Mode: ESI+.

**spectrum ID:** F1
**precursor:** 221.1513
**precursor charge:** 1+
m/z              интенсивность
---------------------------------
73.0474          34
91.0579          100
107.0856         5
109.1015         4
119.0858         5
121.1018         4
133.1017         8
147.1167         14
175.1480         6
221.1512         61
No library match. Formula: undetermined. Low-mass fragments fit 147.1167 C11H15+. Eluted at 227 s.

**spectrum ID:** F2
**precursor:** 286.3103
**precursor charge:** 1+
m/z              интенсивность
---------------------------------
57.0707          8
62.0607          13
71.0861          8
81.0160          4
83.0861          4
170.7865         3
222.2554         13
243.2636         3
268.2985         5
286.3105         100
C18H40NO+; most likely C18H39NO as [M+H]+. No structure assigned. Eluted at 317 s.
Peak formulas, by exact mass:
m/z 286.3105 precursor
m/z 83.0861 C6H11+
m/z 71.0861 C5H11+
m/z 62.0607 C2H8NO+
m/z 57.0707 C4H9+

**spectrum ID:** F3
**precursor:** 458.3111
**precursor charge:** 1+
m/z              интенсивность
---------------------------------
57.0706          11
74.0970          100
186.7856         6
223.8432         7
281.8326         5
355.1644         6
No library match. Candidate ion formulas, none certain: C24H44NO7+ 0.19. Low-mass fragments fit 74.0970 C4H12N+. Eluted at 291 s.

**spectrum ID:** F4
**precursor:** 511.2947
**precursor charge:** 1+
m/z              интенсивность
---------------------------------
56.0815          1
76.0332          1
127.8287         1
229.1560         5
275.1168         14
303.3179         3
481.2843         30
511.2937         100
C29H45NaO4P+; most likely C29H45O4P as [M+Na]+. No structure assigned. This ion alone may not settle the call. Eluted at 379 s.
Peak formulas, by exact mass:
m/z 511.2937 precursor
m/z 481.2843 C28H43NaO3P+ loss of CH2O
m/z 229.1560 C14H22NaO+

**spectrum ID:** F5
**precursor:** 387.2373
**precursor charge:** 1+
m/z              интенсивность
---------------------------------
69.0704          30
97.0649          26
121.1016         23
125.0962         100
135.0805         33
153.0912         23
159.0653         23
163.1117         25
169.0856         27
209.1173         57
Tentative composition C20H35O7+. Eluted at 308 s.
Structure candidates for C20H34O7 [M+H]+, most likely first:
Scleroketide A, CCCCCC=CC(=O)OC1C(C)OC(C)(C(O)C(C)C(=O)O)C(O)C1C, p=17%
oleandolide, CC1CC2(CO2)C(=O)C(C)C(O)C(C)C(C)OC(=O)C(C)C(O)C(C)C1O, p=8%
something else, p=75%
Peak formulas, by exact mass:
m/z 209.1173 C12H17O3+
m/z 169.0856 C9H13O3+
m/z 163.1117 C11H15O+
m/z 159.0653 C7H11O4+
m/z 153.0912 C9H13O2+
m/z 135.0805 C9H11O+
m/z 125.0962 C8H13O+
m/z 121.1016 C9H13+
m/z 97.0649 C6H9O+
m/z 69.0704 C5H9+

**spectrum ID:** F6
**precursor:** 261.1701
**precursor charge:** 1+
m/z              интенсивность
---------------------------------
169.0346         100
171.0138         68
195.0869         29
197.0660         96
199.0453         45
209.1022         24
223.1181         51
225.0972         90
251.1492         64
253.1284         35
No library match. Formula: undetermined. Eluted at 347 s.

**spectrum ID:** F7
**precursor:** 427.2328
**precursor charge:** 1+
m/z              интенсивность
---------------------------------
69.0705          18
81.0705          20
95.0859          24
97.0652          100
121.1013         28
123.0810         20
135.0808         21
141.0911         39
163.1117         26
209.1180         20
C22H35O8+; most likely C22H34O8 as [M+H]+. No structure assigned. Eluted at 321 s.
Structure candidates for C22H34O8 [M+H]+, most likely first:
Botcinin A, CCCCC(O)C=CC(=O)OC1C(C)OC2(C)C(OC(C)=O)C(C)C(=O)OC2C1C, p=26%
something else, p=74%
Peak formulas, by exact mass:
m/z 209.1180 C12H17O3+
m/z 163.1117 C11H15O+
m/z 141.0911 C8H13O2+
m/z 135.0808 C9H11O+
m/z 123.0810 C8H11O+
m/z 121.1013 C9H13+
m/z 97.0652 C6H9O+
m/z 95.0859 C7H11+
m/z 81.0705 C6H9+
m/z 69.0705 C5H9+

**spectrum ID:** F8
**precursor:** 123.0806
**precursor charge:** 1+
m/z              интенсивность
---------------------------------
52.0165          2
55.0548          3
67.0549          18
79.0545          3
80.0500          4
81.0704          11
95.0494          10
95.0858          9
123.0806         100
C8H11O+; most likely C8H10O as [M+H]+. No structure assigned. Eluted at 338 s.
Peak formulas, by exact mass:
m/z 123.0806 precursor
m/z 95.0858 C7H11+ loss of CO
m/z 95.0494 C6H7O+ loss of C2H4
m/z 81.0704 C6H9+ loss of C2H2O
m/z 79.0545 C6H7+ loss of C2H4O
m/z 67.0549 C5H7+ loss of C3H4O
m/z 55.0548 C4H7+ loss of C4H4O

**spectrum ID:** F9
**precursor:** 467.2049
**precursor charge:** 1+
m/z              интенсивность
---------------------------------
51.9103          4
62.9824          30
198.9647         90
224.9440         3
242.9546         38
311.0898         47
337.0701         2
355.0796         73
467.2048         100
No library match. Candidate ion formulas, none certain: C20H36O10P+ 0.18. Eluted at 496 s.

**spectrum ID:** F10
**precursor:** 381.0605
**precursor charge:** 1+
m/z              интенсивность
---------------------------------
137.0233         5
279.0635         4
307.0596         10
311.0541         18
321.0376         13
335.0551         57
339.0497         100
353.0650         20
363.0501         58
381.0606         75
C20H13O8+; most likely C20H12O8 as [M+H]+. No structure assigned. Eluted at 252 s.
Peak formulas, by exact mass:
m/z 381.0606 precursor
m/z 363.0501 C20H11O7+ loss of H2O
m/z 339.0497 C18H11O7+ loss of C2H2O
m/z 335.0551 C19H11O6+ loss of CH2O2
m/z 137.0233 C7H5O3+

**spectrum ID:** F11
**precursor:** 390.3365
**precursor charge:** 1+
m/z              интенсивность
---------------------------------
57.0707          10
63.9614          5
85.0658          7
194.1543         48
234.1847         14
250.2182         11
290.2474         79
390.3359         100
C25H44NO2+; most likely C25H43NO2 as [M+H]+. No structure assigned. Eluted at 270 s.

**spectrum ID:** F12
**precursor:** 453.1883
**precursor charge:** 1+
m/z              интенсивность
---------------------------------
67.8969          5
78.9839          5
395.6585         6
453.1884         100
Composition C24H30NaO7+; not identified further. This ion alone may not settle the call. Eluted at 253 s.

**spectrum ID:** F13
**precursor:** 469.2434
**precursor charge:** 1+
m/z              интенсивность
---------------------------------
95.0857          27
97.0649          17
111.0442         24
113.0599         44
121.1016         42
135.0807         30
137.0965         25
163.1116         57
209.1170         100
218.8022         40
Tentative composition C24H37O9+. Eluted at 262 s.
Peak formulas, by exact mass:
m/z 209.1170 C12H17O3+
m/z 163.1116 C11H15O+
m/z 137.0965 C9H13O+
m/z 135.0807 C9H11O+
m/z 121.1016 C9H13+
m/z 113.0599 C6H9O2+
m/z 111.0442 C6H7O2+
m/z 97.0649 C6H9O+
m/z 95.0857 C7H11+

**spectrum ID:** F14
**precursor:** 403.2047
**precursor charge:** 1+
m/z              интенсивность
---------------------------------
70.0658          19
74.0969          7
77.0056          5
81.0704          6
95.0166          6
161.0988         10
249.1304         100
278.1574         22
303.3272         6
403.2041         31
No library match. Formula: undetermined. Low-mass fragments fit 81.0704 C6H9+, 74.0969 C4H12N+. Eluted at 268 s.

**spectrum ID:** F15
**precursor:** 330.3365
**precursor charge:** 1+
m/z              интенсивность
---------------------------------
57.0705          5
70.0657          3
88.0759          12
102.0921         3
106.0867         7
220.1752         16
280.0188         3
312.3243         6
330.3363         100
Composition C20H44NO2+; not identified further. Eluted at 316 s.
Peak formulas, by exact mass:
m/z 330.3363 precursor
m/z 57.0705 C4H9+

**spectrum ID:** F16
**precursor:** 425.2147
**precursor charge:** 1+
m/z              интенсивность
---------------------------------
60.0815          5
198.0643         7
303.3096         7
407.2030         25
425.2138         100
Tentative composition C20H34NaO8+. Eluted at 258 s.

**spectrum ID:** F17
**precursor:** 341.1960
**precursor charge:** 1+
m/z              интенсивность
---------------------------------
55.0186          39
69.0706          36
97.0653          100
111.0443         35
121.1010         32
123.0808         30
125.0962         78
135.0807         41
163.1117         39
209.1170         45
Tentative composition C18H29O6+. Eluted at 261 s.
Peak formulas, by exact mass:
m/z 209.1170 C12H17O3+
m/z 163.1117 C11H15O+
m/z 135.0807 C9H11O+
m/z 125.0962 C8H13O+
m/z 123.0808 C8H11O+
m/z 121.1010 C9H13+
m/z 111.0443 C6H7O2+
m/z 97.0653 C6H9O+
m/z 69.0706 C5H9+
m/z 55.0186 C3H3O+

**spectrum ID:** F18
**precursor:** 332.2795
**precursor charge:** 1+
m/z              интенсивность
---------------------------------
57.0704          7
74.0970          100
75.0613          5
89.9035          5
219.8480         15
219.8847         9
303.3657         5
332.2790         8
Tentative composition C18H38NO4+. Eluted at 209 s.
Peak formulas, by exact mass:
m/z 332.2790 precursor
m/z 74.0970 C4H12N+
m/z 57.0704 C4H9+

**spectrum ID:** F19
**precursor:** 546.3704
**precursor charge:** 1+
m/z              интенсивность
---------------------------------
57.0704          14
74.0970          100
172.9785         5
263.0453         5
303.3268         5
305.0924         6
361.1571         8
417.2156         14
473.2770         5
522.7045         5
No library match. Formula: undetermined. Low-mass fragments fit 74.0970 C4H12N+, 57.0704 C4H9+. Eluted at 381 s.

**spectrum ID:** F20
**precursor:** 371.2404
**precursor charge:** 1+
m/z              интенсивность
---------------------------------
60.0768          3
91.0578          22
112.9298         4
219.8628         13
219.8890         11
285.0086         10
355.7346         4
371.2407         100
Composition C18H36NaO6+; not identified further. This ion alone may not settle the call. Eluted at 224 s.

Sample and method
Organisms in the study include: Botrytis cinerea, Bacillus subtilis
Mass spectrometer: Q Exactive HF
Preparation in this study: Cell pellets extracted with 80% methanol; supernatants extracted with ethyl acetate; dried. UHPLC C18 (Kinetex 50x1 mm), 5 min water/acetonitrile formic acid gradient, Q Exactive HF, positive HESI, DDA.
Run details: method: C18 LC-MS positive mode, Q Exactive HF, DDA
Study: Botrytis-Bacillus - Interaction
MassIVE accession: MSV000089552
